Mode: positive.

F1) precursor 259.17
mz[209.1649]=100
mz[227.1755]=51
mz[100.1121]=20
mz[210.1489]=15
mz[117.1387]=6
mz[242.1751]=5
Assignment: Low-mass fragments fit 117.1387 C6H17N2+, 100.1121 C6H14N+. tR 23.6 min.

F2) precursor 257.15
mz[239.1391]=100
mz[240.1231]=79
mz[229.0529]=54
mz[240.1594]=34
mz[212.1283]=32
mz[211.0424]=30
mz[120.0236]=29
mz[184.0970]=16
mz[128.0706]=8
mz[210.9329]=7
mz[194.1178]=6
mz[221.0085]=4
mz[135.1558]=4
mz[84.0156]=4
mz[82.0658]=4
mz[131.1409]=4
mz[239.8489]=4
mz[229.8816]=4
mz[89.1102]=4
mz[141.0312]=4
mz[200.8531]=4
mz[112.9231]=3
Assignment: No confident match or formula. tR 23.8 min.

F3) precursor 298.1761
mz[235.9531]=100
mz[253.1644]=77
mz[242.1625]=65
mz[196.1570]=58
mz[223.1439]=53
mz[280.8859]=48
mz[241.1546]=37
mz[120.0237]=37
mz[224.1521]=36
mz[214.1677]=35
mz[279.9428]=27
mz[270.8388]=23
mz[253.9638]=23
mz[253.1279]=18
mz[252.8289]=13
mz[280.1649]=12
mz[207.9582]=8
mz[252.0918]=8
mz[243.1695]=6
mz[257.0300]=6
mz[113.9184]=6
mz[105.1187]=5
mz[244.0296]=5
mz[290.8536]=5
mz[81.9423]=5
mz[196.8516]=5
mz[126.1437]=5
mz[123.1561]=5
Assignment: Unassigned. tR 23.8 min.

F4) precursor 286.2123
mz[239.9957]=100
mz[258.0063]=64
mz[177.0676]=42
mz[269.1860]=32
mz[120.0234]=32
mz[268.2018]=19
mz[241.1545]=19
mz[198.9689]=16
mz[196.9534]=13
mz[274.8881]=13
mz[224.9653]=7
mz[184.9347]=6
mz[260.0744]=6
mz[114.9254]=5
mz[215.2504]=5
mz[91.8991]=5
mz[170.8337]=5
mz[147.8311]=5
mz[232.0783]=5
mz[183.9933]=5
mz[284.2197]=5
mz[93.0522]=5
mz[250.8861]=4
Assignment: Unknown. tR 24.1 min.

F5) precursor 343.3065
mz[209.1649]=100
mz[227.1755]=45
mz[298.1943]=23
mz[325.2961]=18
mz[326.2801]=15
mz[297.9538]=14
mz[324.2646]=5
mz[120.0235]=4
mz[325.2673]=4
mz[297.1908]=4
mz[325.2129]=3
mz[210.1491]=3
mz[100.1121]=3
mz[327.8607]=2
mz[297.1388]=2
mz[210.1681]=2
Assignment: No annotation. tR 24.6 min.

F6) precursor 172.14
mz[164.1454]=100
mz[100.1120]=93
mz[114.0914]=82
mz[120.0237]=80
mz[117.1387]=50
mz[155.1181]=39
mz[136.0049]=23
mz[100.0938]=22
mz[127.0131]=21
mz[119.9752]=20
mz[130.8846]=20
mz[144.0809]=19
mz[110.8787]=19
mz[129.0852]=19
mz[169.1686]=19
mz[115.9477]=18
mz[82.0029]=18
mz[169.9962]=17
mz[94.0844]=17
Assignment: No confident match or formula. tR 24.6 min.

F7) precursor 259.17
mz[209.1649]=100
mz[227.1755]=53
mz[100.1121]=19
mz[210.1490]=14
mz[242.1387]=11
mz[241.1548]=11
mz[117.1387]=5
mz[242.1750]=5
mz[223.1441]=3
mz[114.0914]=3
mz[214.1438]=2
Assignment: Low-mass fragments fit 117.1387 C6H17N2+, 100.1121 C6H14N+. tR 24.7 min.

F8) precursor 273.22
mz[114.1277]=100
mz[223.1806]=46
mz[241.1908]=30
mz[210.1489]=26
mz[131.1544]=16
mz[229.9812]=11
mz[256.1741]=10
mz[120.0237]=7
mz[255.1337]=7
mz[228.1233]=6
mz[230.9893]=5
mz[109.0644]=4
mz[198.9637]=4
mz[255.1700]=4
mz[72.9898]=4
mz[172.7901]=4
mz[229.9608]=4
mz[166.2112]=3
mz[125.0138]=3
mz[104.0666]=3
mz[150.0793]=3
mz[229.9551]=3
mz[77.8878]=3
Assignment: Unassigned. tR 24.8 min.

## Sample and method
Source given for the study: environmental samples
Acquired on: LTQ Orbitrap Velos Pro
Preparation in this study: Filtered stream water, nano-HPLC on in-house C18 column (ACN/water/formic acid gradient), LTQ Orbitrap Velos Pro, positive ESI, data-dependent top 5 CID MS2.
Study design: Stream water from hydraulic-fracturing-impacted and unimpacted streams was amended with the biocide DBNPA and incubated in microcosms. The study looks for DBNPA degradation products and brominated by-products over time in biotic and abiotic microcosms.
Setting: Laurel stream
Microcosm type: biotic
Treatment: DBNPA biocide
Health: hydraulic fracturing impacted
Material: stream water
Time: day 0
Title: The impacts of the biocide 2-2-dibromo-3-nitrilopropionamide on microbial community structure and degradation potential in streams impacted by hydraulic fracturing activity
